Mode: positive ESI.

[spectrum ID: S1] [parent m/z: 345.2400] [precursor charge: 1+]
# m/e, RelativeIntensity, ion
89.0598, 0.060, 
102.0914, 1.000, C5H12NO+
103.0942, 0.029, 
128.1065, 0.032, 
133.0859, 0.047, 
144.0663, 0.035, 
162.0764, 0.039, 
183.7924, 0.030, 
184.1696, 0.059, C11H22NO+
184.1909, 0.028, 
232.9284, 0.127, 
250.9397, 0.110, 
287.9677, 0.031, 
338.0302, 0.032, 
345.2385, 0.398, precursor
END
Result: C17H33N2O5+; most likely C17H32N2O5 as [M+H]+. No structure assigned. RT = 0.5 min.
Structure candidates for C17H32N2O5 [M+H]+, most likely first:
  CC1(C)CC(OC(=O)CCC(=O)OCCN)CC(C)(C)N1CCO (in silico) 0.15
  something else 0.85

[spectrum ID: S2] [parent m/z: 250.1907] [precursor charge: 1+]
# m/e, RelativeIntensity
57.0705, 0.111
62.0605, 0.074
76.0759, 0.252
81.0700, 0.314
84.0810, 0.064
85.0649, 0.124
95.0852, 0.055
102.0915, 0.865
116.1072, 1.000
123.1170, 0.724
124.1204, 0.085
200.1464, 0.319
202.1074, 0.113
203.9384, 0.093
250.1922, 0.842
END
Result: Low-mass fragments fit 123.1170 C9H15+, 116.1072 C6H14NO+, 102.0915 C5H12NO+, 95.0852 C7H11+, 85.0649 C5H9O+, 84.0810 C5H10N+, 81.0700 C6H9+, 76.0759 C3H10NO+, 62.0605 C2H8NO+, 57.0705 C4H9+. Tentative formulas, best first: C14H24N3O+ (score 0.30, explains 78%). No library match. RT = 2.6 min

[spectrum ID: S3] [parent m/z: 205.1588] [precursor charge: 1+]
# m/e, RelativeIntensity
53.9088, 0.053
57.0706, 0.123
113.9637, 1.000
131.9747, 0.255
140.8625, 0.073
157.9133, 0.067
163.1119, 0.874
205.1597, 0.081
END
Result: Composition C14H21O+; not identified further. Some main peaks are unassigned, so the spectrum may be mixed. RT = 3.8 min

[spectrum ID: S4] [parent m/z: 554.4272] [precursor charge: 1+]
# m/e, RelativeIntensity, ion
89.0599, 0.103, C4H9O2+
103.8609, 0.049, 
133.0866, 0.053, C6H13O3+
175.0061, 0.056, 
184.2056, 0.077, C12H26N+
220.1343, 0.049, C13H18NO2+
228.2320, 0.227, C14H30NO+
272.2583, 0.275, C16H34NO2+
308.7551, 0.060, 
315.8641, 0.053, 
316.2839, 0.069, C18H38NO3+
333.1507, 0.063, 
360.3108, 0.484, C20H42NO4+
404.3377, 0.249, C22H46NO5+
554.4266, 1.000, precursor
END
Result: C28H60NO9+; most likely C28H59NO9 as [M+H]+. No structure assigned. RT = 3.2 min.
Structure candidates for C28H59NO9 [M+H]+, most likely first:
  CCCCCCCCCCN(CCOCCOCCOCCO)CCOCCOCCOCCOCCO (in silico) 0.21
  something else 0.79

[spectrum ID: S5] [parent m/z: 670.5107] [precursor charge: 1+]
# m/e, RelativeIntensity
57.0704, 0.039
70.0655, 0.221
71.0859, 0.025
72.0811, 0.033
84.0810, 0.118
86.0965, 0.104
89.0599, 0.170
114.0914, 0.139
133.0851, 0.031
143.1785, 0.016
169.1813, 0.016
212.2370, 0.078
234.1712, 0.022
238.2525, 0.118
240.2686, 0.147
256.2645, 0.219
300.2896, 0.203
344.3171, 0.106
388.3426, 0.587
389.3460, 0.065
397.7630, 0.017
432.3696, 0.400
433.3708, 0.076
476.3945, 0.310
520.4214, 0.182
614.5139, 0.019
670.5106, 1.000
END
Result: Low-mass fragments fit 114.0914 C6H12NO+, 89.0599 C4H9O2+, 86.0965 C5H12N+, 84.0810 C5H10N+, 72.0811 C4H10N+, 70.0655 C4H8N+, 57.0704 C4H9+. Tentative formulas, best first: C38H72NO6S+ (score 0.12, explains 98%). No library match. RT = 3.6 min

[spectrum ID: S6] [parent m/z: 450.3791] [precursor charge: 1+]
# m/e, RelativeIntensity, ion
80.9482, 0.037, 
212.2375, 1.000, C14H30N+
213.2409, 0.041, 
273.9272, 0.020, 
404.4301, 0.022, 
450.3793, 0.920, precursor
END
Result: Best ion formula, uncertain: C24H52NO6+. Another ion of the same compound would help confirm this. RT = 3.7 min

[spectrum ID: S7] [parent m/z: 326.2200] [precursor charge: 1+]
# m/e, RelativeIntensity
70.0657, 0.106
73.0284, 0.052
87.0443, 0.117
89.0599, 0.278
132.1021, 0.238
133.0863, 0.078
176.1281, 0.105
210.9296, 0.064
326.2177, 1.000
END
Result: Low-mass fragments fit 133.0863 C6H13O3+, 132.1021 C6H14NO2+, 89.0599 C4H9O2+, 87.0443 C4H7O2+, 73.0284 C3H5O2+, 70.0657 C4H8N+. No confident formula. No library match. RT = 0.5 min

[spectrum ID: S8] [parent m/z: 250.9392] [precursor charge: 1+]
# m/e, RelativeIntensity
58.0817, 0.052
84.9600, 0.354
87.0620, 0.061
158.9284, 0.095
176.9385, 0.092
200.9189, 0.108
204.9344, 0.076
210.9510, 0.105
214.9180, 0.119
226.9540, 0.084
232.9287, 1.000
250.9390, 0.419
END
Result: Reads as inorganic or metal-containing ion. RT = 0.8 min

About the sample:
Source given for the study: environmental samples
Acquired on: Q Exactive
Preparation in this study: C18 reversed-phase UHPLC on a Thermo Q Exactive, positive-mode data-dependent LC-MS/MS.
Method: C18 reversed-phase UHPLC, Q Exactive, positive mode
Study: EMP 500 Metabolomics
MassIVE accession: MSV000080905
